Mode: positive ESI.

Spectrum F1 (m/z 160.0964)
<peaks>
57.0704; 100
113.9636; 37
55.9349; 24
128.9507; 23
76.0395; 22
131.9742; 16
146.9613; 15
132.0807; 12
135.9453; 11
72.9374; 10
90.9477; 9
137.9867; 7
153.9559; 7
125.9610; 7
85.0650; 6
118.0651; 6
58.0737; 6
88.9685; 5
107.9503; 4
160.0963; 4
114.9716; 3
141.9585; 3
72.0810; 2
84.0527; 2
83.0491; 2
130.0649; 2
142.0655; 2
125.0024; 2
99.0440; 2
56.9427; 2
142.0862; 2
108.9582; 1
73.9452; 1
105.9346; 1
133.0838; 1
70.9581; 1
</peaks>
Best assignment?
Ion formula C7H14NO3+; adduct and structure open. This scan alone may not settle the call. Much of the strong signal is not assigned to this ion. Retention time: 56 s.

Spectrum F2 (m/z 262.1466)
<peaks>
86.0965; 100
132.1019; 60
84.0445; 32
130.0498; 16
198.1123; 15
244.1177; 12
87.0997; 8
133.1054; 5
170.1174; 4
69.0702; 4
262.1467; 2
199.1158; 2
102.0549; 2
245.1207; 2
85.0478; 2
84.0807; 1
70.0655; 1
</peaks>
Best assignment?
Tentative composition C11H21N2O5+. What was isolated is the M+1 isotope of that ion. Estimated probability 0.62. Retention time: 55 s.

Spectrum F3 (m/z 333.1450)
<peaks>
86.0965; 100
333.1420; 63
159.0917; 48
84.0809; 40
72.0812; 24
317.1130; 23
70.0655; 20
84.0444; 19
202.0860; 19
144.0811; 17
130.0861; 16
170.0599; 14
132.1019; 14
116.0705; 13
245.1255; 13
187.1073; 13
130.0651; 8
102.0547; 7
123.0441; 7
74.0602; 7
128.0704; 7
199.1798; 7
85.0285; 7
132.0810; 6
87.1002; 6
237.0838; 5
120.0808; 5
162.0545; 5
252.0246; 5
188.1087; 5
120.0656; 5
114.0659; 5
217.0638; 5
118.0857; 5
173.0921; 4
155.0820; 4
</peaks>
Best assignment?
Low-mass fragments fit 159.0917 C10H11N2+, 144.0811 C10H10N+, 132.0810 C9H10N+, 130.0651 C9H8N+, 120.0808 C8H10N+, 116.0705 C5H10NO2+, 102.0547 C4H8NO2+, 86.0965 C5H12N+, 85.0285 C4H5O2+, 84.0809 C5H10N+, 84.0444 C4H6NO+, 74.0602 C3H8NO+, 72.0812 C4H10N+, 70.0655 C4H8N+. Candidate ion formulas, none certain: C17H21N2O5+ (100% of fragment height). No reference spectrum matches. Retention time: 58 s.

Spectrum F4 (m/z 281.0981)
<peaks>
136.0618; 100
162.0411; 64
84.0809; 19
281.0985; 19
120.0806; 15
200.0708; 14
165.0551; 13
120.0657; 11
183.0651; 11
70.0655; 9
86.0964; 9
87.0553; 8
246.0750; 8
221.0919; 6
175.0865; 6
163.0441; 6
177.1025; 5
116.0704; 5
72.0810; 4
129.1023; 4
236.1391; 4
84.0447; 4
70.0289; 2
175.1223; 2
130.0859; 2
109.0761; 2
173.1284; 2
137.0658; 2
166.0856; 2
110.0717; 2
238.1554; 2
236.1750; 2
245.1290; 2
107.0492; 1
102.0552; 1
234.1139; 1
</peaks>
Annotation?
[M+H]+ of C10H12N6O4, probably 3-hydroxy-2-(7H-purin-6-ylcarbamoylamino)butanoic acid, CC(O)C(NC(=O)Nc1ncnc2nc[nH]c12)C(=O)O. Estimated probability 0.73. Retention time: 56 s.
Structure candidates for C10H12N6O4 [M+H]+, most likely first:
  3-hydroxy-2-(7H-purin-6-ylcarbamoylamino)butanoic acid, CC(O)C(NC(=O)Nc1ncnc2nc[nH]c12)C(=O)O: 0.73
  none of these: 0.27
Fragment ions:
  m/z 70.0655 C4H8N+
  m/z 72.0810 C4H10N+
  m/z 84.0809 C5H10N+ (loss of C5H3N5O4)
  m/z 87.0553 C3H7N2O+ (loss of C7H6N4O3)
  m/z 116.0704 C5H10NO2+ (loss of C5H3N5O2)
  m/z 120.0657 C4H10NO3+ from *NC(C(=O)O)C(C)O
  m/z 136.0618 C5H6N5+ protonated adenine
  m/z 162.0411 C6H4N5O+ from *C(=O)Nc1ncnc2nc[nH]c12
  m/z 281.0985 C10H13N6O4+ precursor

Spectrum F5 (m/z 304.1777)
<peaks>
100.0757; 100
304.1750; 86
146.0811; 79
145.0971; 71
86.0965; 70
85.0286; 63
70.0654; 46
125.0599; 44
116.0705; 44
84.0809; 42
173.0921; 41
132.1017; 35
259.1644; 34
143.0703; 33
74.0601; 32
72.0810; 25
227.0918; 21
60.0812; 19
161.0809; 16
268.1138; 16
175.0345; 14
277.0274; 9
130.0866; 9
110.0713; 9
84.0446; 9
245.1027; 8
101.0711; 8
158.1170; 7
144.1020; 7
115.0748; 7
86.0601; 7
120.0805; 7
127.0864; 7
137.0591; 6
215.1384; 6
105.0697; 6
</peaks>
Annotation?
Tentative composition C14H26NO6+. Estimated probability 0.75. Retention time: 60 s.
Fragment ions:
  m/z 60.0812 C3H10N+
  m/z 70.0654 C4H8N+
  m/z 72.0810 C4H10N+
  m/z 74.0601 C3H8NO+
  m/z 84.0446 C4H6NO+
  m/z 84.0809 C5H10N+
  m/z 85.0286 C4H5O2+
  m/z 86.0601 C4H8NO+
  m/z 86.0965 C5H12N+
  m/z 100.0757 C5H10NO+
  m/z 105.0697 C8H9+ (loss of C6H17NO6)
  m/z 115.0748 C6H11O2+ (loss of C8H15NO4)
  m/z 116.0705 C5H10NO2+ (loss of C9H16O4)
  m/z 120.0805 C8H10N+ (loss of C6H16O6)
  m/z 125.0599 C7H9O2+ (loss of C7H17NO4)
  m/z 130.0866 C6H12NO2+ (loss of C8H14O4)
  m/z 132.1017 C6H14NO2+ (loss of C8H12O4)
  m/z 137.0591 C8H9O2+ (loss of C6H17NO4)
  m/z 143.0703 C7H11O3+ (loss of C7H15NO3)
  m/z 144.1020 C7H14NO2+ (loss of C7H12O4)
  m/z 146.0811 C6H12NO3+ (loss of C8H14O3)
  m/z 158.1170 C8H16NO2+ (loss of C6H10O4)
  m/z 161.0809 C7H13O4+ (loss of C7H13NO2)
  m/z 227.0918 C11H15O5+ (loss of C3H11NO)
  m/z 245.1027 C11H17O6+ (loss of C3H9N)
  m/z 304.1750 C14H26NO6+ precursor

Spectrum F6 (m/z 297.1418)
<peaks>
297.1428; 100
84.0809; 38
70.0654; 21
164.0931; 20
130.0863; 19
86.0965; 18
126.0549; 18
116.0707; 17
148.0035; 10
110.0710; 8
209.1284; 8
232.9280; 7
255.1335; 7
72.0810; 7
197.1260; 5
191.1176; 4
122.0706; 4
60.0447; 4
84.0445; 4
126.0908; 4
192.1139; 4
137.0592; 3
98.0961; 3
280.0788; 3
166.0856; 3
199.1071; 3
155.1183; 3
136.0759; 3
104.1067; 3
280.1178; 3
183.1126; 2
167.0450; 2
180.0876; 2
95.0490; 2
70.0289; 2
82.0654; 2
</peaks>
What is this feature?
Tentative composition C12H22N2NaO5+. Another ion of the same compound would help confirm this. Estimated probability 0.87. Retention time: 55 s.
Fragment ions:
  m/z 60.0447 C2H6NO+
  m/z 70.0289 C3H4NO+
  m/z 70.0654 C4H8N+
  m/z 72.0810 C4H10N+
  m/z 82.0654 C5H8N+
  m/z 84.0445 C4H6NO+
  m/z 84.0809 C5H10N+
  m/z 86.0965 C5H12N+
  m/z 95.0490 C6H7O+
  m/z 98.0961 C6H12N+ (loss of C6H10NNaO5)
  m/z 104.1067 C5H14NO+ (loss of C7H8NNaO4)
  m/z 116.0707 C5H10NO2+ (loss of C7H12NNaO3)
  m/z 126.0549 C6H8NO2+ (loss of C6H14NNaO3)
  m/z 126.0908 C7H12NO+ (loss of C5H10NNaO4)
  m/z 130.0863 C6H12NO2+ (loss of C6H10NNaO3)
  m/z 136.0759 C8H10NO+ (loss of C4H12NNaO4)
  m/z 137.0592 C8H9O2+ (loss of C4H13N2NaO3)
  m/z 155.1183 C8H15N2O+ (loss of C4H7NaO4)
  m/z 166.0856 C9H12NO2+ (loss of C3H10NNaO3)
  m/z 180.0876 C6H14NO5+ (loss of C6H8NNa)
  m/z 183.1126 C9H15N2O2+ (loss of C3H7NaO3)
  m/z 191.1176 C11H15N2O+ (loss of CH7NaO4)
  m/z 197.1260 C8H18N2NaO2+ (loss of C4H4O3)
  m/z 199.1071 C9H15N2O3+ (loss of C3H7NaO2)
  m/z 209.1284 C11H17N2O2+ (loss of CH5NaO3)
  m/z 255.1335 C12H19N2O4+ (loss of H3NaO)
  m/z 297.1428 C12H22N2NaO5+ precursor

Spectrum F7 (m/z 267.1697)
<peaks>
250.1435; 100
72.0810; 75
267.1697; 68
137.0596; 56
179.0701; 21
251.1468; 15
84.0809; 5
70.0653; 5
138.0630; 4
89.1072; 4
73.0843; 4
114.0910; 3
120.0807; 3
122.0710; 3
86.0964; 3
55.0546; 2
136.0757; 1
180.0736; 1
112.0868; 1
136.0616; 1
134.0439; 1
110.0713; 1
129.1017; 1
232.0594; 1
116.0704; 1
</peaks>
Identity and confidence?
[M+H]+ of C14H22N2O3, probably COc1cc(CCC(=O)NCCCCN)ccc1O. Estimated probability 0.76. Retention time: 52 s.
Structure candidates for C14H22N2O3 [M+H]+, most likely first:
  COc1cc(CCC(=O)NCCCCN)ccc1O: 0.76
  none of these: 0.24
Fragment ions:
  m/z 70.0653 C4H8N+ (loss of C10H15NO3)
  m/z 72.0810 C4H10N+ from *CCCCN
  m/z 84.0809 C5H10N+ (loss of C9H13NO3)
  m/z 137.0596 C8H9O2+ from *Cc1ccc(O)c(OC)c1
  m/z 179.0701 C10H11O3+ from *C(=O)CCc1ccc(O)c(OC)c1
  m/z 250.1435 C14H20NO3+ (loss of NH3)
  m/z 267.1697 C14H23N2O3+ precursor

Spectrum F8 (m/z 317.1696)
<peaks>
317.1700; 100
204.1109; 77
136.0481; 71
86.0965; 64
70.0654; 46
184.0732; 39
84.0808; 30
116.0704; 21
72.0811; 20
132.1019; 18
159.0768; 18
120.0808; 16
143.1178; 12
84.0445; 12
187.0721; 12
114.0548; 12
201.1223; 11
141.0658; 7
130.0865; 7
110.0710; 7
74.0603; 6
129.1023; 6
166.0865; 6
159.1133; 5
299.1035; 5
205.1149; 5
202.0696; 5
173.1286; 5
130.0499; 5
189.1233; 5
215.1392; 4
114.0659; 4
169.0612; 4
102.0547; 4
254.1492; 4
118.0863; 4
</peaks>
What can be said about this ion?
Low-mass fragments fit 141.0658 C6H9N2O2+, 130.0865 C6H12NO2+, 130.0499 C5H8NO3+, 120.0808 C8H10N+, 118.0863 C5H12NO2+, 116.0704 C5H10NO2+, 114.0659 C4H8N3O+, 114.0548 C5H8NO2+, 110.0710 C5H8N3+, 102.0547 C4H8NO2+, 86.0965 C5H12N+, 84.0808 C5H10N+, 84.0445 C4H6NO+, 74.0603 C3H8NO+, 72.0811 C4H10N+, 70.0654 C4H8N+. No confident formula. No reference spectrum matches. Retention time: 60 s.

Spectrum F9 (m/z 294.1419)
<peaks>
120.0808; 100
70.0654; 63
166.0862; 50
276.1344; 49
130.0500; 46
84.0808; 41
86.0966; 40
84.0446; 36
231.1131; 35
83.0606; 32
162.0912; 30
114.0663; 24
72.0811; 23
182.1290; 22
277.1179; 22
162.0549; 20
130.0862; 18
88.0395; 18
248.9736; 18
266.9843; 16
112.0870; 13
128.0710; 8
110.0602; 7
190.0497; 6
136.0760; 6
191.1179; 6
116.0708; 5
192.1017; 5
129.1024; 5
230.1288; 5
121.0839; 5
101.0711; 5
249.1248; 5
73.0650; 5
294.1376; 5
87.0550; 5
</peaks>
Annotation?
Likely formula C12H21N3O4 ([M+Na]+, ion C12H21N3NaO4+). Another ion of the same compound would help confirm this. Estimated probability 0.89. Retention time: 56 s.
Fragment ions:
  m/z 70.0654 C4H8N+
  m/z 72.0811 C4H10N+
  m/z 73.0650 C4H9O+
  m/z 83.0606 C4H7N2+
  m/z 84.0446 C4H6NO+
  m/z 84.0808 C5H10N+
  m/z 86.0966 C5H12N+
  m/z 87.0550 C3H7N2O+
  m/z 88.0395 C3H6NO2+
  m/z 101.0711 C4H9N2O+ (loss of C8H12NNaO3)
  m/z 110.0602 C6H8NO+ (loss of C6H13N2NaO3)
  m/z 112.0870 C5H10N3+ (loss of C7H11NaO4)
  m/z 114.0663 C4H8N3O+ (loss of C8H13NaO3)
  m/z 120.0808 C8H10N+ (loss of C4H11N2NaO4)
  m/z 128.0710 C6H10NO2+ (loss of C6H11N2NaO2)
  m/z 129.1024 C6H13N2O+ (loss of C6H8NNaO3)
  m/z 130.0500 C5H8NO3+ (loss of C7H13N2NaO)
  m/z 130.0862 C6H12NO2+ (loss of C6H9N2NaO2)
  m/z 136.0760 C8H10NO+ (loss of C4H11N2NaO3)
  m/z 162.0549 C9H8NO2+ (loss of C3H13N2NaO2)
  m/z 162.0912 C10H12NO+ (loss of C2H9N2NaO3)
  m/z 166.0862 C9H12NO2+ (loss of C3H9N2NaO2)
  m/z 182.1290 C9H16N3O+ (loss of C3H5NaO3)
  m/z 191.1179 C11H15N2O+ (loss of CH6NNaO3)
  m/z 192.1017 C11H14NO2+ (loss of CH7N2NaO2)

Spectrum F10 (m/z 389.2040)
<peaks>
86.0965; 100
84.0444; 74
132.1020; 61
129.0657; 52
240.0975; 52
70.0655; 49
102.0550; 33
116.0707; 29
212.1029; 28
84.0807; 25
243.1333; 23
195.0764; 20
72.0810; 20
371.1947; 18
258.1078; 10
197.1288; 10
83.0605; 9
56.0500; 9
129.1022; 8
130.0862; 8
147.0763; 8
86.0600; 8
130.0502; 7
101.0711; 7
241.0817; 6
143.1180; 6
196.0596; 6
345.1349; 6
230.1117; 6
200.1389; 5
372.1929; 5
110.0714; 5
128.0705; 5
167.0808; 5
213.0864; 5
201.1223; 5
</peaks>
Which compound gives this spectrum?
Likely formula C16H28N4O7 ([M+H]+, ion C16H29N4O7+). This scan alone may not settle the call. Estimated probability 0.91. Retention time: 53 s.
Fragment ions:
  m/z 56.0500 C3H6N+
  m/z 70.0655 C4H8N+
  m/z 72.0810 C4H10N+
  m/z 83.0605 C4H7N2+
  m/z 84.0444 C4H6NO+
  m/z 84.0807 C5H10N+
  m/z 86.0600 C4H8NO+
  m/z 86.0965 C5H12N+
  m/z 101.0711 C4H9N2O+
  m/z 102.0550 C4H8NO2+
  m/z 110.0714 C5H8N3+
  m/z 116.0707 C5H10NO2+
  m/z 128.0705 C6H10NO2+
  m/z 129.0657 C5H9N2O2+
  m/z 129.1022 C6H13N2O+
  m/z 130.0502 C5H8NO3+
  m/z 130.0862 C6H12NO2+
  m/z 132.1020 C6H14NO2+
  m/z 143.1180 C7H15N2O+
  m/z 147.0763 C5H11N2O3+
  m/z 167.0808 C8H11N2O2+
  m/z 195.0764 C9H11N2O3+ (loss of C7H18N2O4)
  m/z 196.0596 C9H10NO4+ (loss of C7H19N3O3)
  m/z 197.1288 C10H17N2O2+ (loss of C6H12N2O5)
  m/z 200.1389 C9H18N3O2+ (loss of C7H11NO5)
  m/z 201.1223 C9H17N2O3+ (loss of C7H12N2O4)
  m/z 212.1029 C9H14N3O3+ (loss of C7H15NO4)
  m/z 213.0864 C9H13N2O4+ (loss of C7H16N2O3)
  m/z 240.0975 C10H14N3O4+ (loss of C6H15NO3)
  m/z 241.0817 C10H13N2O5+ (loss of C6H16N2O2)
  m/z 243.1333 C11H19N2O4+ (loss of C5H10N2O3)
  m/z 258.1078 C10H16N3O5+ (loss of C6H13NO2)
  m/z 371.1947 C16H27N4O6+ (loss of H2O)

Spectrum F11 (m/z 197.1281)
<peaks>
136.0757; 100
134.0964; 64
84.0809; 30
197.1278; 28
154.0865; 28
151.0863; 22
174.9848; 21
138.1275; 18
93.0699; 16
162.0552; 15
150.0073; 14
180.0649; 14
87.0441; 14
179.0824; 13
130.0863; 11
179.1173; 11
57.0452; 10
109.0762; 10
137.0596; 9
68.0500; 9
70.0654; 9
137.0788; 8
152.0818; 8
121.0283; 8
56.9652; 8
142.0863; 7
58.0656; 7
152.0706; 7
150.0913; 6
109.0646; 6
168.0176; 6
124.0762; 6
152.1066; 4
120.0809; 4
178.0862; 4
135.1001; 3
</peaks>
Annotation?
Tentative composition C10H17N2O2+. Estimated probability 0.70. Retention time: 57 s.
Structure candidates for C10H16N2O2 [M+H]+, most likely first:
  alpha-Amino-1H-pyrrole-1-hexanoic acid, NC(CCCCn1cccc1)C(=O)O: 0.46
  none of these: 0.54
Fragment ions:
  m/z 57.0452 C2H5N2+ (loss of C8H12O2)
  m/z 58.0656 C3H8N+ (loss of C7H9NO2)
  m/z 68.0500 C4H6N+ (loss of C6H11NO2)
  m/z 70.0654 C4H8N+ (loss of C6H9NO2)
  m/z 84.0809 C5H10N+ (loss of C5H7NO2)
  m/z 87.0441 C4H7O2+ (loss of C6H10N2)
  m/z 93.0699 C7H9+ (loss of C3H8N2O2)
  m/z 109.0646 C7H9O+ (loss of C3H8N2O)
  m/z 109.0762 C6H9N2+ (loss of C4H8O2)
  m/z 124.0762 C7H10NO+ (loss of C3H7NO)
  m/z 130.0863 C6H12NO2+ (loss of C4H5N)
  m/z 134.0964 C9H12N+ (loss of CH5NO2)
  m/z 136.0757 C8H10NO+ (loss of C2H7NO)
  m/z 137.0596 C8H9O2+ (loss of C2H8N2)
  m/z 138.1275 C9H16N+ (loss of CHNO2)
  m/z 142.0863 C7H12NO2+ (loss of C3H5N)
  m/z 150.0913 C9H12NO+ (loss of CH5NO)
  m/z 151.0863 C8H11N2O+ (loss of C2H6O)
  m/z 152.0706 C8H10NO2+ (loss of C2H7N)
  m/z 154.0865 C8H12NO2+ (loss of C2H5N)
  m/z 179.1173 C10H15N2O+ (loss of H2O)
  m/z 197.1278 C10H17N2O2+ precursor

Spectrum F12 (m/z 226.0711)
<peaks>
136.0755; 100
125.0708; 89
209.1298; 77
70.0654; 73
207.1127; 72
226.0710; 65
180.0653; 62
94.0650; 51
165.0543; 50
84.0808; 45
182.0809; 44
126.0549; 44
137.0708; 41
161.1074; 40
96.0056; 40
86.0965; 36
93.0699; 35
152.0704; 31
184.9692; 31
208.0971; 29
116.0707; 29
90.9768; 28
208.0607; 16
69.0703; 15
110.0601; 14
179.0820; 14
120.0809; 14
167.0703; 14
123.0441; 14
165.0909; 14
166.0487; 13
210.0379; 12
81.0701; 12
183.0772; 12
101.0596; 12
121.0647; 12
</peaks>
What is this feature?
Tentative composition C10H12NO5+. Estimated probability 0.81. Retention time: 53 s.
Fragment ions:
  m/z 69.0703 C5H9+ (loss of C5H3NO5)
  m/z 70.0654 C4H8N+ (loss of C6H4O5)
  m/z 81.0701 C6H9+ (loss of C4H3NO5)
  m/z 93.0699 C7H9+ (loss of C3H3NO5)
  m/z 94.0650 C6H8N+ (loss of C4H4O5)
  m/z 101.0596 C5H9O2+ (loss of C5H3NO3)
  m/z 110.0601 C6H8NO+ (loss of C4H4O4)
  m/z 120.0809 C8H10N+ (loss of C2H2O5)
  m/z 121.0647 C8H9O+ (loss of C2H3NO4)
  m/z 123.0441 C7H7O2+ (loss of C3H5NO3)
  m/z 126.0549 C6H8NO2+ (loss of C4H4O3)
  m/z 136.0755 C8H10NO+ (loss of C2H2O4)
  m/z 152.0704 C8H10NO2+ (loss of C2H2O3)
  m/z 165.0543 C9H9O3+ (loss of CH3NO2)
  m/z 167.0703 C9H11O3+ (loss of CHNO2)
  m/z 180.0653 C9H10NO3+ (loss of CH2O2)
  m/z 182.0809 C9H12NO3+ (loss of CO2)
  m/z 208.0607 C10H10NO4+ (loss of H2O)
  m/z 226.0710 C10H12NO5+ precursor

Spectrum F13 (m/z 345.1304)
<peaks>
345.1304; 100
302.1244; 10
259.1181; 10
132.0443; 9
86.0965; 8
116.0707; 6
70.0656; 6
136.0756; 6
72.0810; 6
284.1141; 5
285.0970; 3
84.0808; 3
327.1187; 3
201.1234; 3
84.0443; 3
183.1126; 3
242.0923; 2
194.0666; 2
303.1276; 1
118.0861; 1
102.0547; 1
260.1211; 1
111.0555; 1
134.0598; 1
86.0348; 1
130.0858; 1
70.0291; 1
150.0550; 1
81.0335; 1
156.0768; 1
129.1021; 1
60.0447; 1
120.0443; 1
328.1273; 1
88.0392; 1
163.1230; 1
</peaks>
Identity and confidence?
Neutral losses: H2O to 327.1187, HNCO to 302.1244. Low-mass fragments fit 163.1230 C10H15N2+, 118.0861 C5H12NO2+, 116.0707 C5H10NO2+, 111.0555 C5H7N2O+, 102.0547 C4H8NO2+, 88.0392 C3H6NO2+, 86.0965 C5H12N+, 84.0808 C5H10N+, 84.0443 C4H6NO+, 72.0810 C4H10N+, 70.0656 C4H8N+, 70.0291 C3H4NO+, 60.0447 C2H6NO+. Candidate ion formulas, none certain: C15H17N6O4+ (97% of fragment height); C14H21N2O8+ (94% of fragment height). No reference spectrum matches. Retention time: 54 s.

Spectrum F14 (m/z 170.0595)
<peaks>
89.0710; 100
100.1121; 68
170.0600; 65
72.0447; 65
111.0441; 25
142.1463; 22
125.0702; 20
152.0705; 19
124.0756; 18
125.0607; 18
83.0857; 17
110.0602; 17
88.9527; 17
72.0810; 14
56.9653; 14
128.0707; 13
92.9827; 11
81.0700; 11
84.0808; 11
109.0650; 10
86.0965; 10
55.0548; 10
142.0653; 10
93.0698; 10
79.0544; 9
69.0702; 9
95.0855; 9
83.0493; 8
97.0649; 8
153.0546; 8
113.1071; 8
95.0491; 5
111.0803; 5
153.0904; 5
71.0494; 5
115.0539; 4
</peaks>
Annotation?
Tentative composition C11H8NO+. Possibly formed in the source. Much of the strong signal is not assigned to this ion. Retention time: 57 s.

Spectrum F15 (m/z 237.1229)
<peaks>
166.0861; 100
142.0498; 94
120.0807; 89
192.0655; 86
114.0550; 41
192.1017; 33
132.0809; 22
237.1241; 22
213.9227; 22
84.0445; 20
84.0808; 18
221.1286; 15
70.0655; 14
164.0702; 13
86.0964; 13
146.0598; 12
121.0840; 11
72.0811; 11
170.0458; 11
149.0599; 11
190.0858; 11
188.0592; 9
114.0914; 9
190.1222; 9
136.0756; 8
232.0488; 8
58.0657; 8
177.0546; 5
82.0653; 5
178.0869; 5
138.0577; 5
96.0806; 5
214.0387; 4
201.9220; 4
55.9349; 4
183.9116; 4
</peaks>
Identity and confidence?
[M+H]+ of C12H16N2O3; a weak lead is Ala-phe, CC(N)C(=O)NC(Cc1ccccc1)C(=O)O or something close to it. Estimated probability 0.51. Retention time: 59 s.
Structure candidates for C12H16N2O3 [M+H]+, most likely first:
  Ala-phe, CC(N)C(=O)NC(Cc1ccccc1)C(=O)O: 0.10
  none of these: 0.90
Fragment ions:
  m/z 58.0657 C3H8N+ (loss of C9H9NO3)
  m/z 70.0655 C4H8N+ (loss of C8H9NO3)
  m/z 72.0811 C4H10N+ (loss of C8H7NO3)
  m/z 82.0653 C5H8N+ (loss of C7H9NO3)
  m/z 84.0445 C4H6NO+ (loss of C8H11NO2)
  m/z 84.0808 C5H10N+ (loss of C7H7NO3)
  m/z 86.0964 C5H12N+ (loss of C7H5NO3)
  m/z 96.0806 C6H10N+ (loss of C6H7NO3)
  m/z 114.0550 C5H8NO2+ (loss of C7H9NO)
  m/z 114.0914 C6H12NO+ (loss of C6H5NO2)
  m/z 120.0807 C8H10N+ (loss of C4H7NO3)
  m/z 132.0809 C9H10N+ (loss of C3H7NO3)
  m/z 136.0756 C8H10NO+ (loss of C4H7NO2)
  m/z 142.0498 C6H8NO3+ (loss of C6H9N)
  m/z 146.0598 C9H8NO+ (loss of C3H9NO2)
  m/z 149.0599 C9H9O2+ (loss of C3H8N2O)
  m/z 164.0702 C9H10NO2+ (loss of C3H7NO)
  m/z 166.0861 C9H12NO2+ (loss of C3H5NO)
  m/z 177.0546 C10H9O3+ (loss of C2H8N2)
  m/z 178.0869 C10H12NO2+ (loss of C2H5NO)
  m/z 190.0858 C11H12NO2+ (loss of CH5NO)
  m/z 192.0655 C10H10NO3+ (loss of C2H7N)
  m/z 192.1017 C11H14NO2+ (loss of CH3NO)
  m/z 237.1241 C12H17N2O3+ precursor

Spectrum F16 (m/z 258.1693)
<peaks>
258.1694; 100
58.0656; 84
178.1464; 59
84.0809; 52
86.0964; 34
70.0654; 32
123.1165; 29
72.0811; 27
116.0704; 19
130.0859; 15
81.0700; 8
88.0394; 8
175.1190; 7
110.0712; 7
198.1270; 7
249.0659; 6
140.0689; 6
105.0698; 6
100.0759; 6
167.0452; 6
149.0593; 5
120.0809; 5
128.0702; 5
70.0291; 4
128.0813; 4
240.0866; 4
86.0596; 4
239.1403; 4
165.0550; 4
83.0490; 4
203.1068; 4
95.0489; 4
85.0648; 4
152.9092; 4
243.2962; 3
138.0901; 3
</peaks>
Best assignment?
Tentative composition C13H24NO4+. Estimated probability 0.60. Retention time: 54 s.
Structure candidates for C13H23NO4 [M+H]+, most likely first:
  4-oxo-4-(2,2,6,6-tetramethylpiperidin-4-yl)oxybutanoic acid, CC1(C)CC(OC(=O)CCC(=O)O)CC(C)(C)N1: 0.16
  none of these: 0.84
Fragment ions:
  m/z 58.0656 C3H8N+
  m/z 70.0291 C3H4NO+ (loss of C10H20O3)
  m/z 70.0654 C4H8N+ (loss of C9H16O4)
  m/z 72.0811 C4H10N+ (loss of C9H14O4)
  m/z 81.0700 C6H9+ (loss of C7H15NO4)
  m/z 83.0490 C5H7O+ (loss of C8H17NO3)
  m/z 84.0809 C5H10N+ (loss of C8H14O4)
  m/z 85.0648 C5H9O+ (loss of C8H15NO3)
  m/z 86.0596 C4H8NO+ (loss of C9H16O3)
  m/z 86.0964 C5H12N+ (loss of C8H12O4)
  m/z 88.0394 C3H6NO2+ (loss of C10H18O2)
  m/z 95.0489 C6H7O+ (loss of C7H17NO3)
  m/z 100.0759 C5H10NO+ (loss of C8H14O3)
  m/z 105.0698 C8H9+ (loss of C5H15NO4)
  m/z 116.0704 C5H10NO2+ (loss of C8H14O2)
  m/z 120.0809 C8H10N+ (loss of C5H14O4)
  m/z 123.1165 C9H15+ (loss of C4H9NO4)
  m/z 128.0702 C6H10NO2+ (loss of C7H14O2)
  m/z 130.0859 C6H12NO2+ (loss of C7H12O2)
  m/z 258.1694 C13H24NO4+ precursor

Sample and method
Sample origin: Mus musculus
Instrument: Q Exactive
Preparation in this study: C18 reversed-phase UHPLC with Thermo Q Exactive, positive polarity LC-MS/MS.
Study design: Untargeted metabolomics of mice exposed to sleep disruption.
Strain: C57BL/6N
Method: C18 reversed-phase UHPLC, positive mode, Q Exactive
Treatment: sleep disruption (group not specified)
Project: ONR MouseStudy
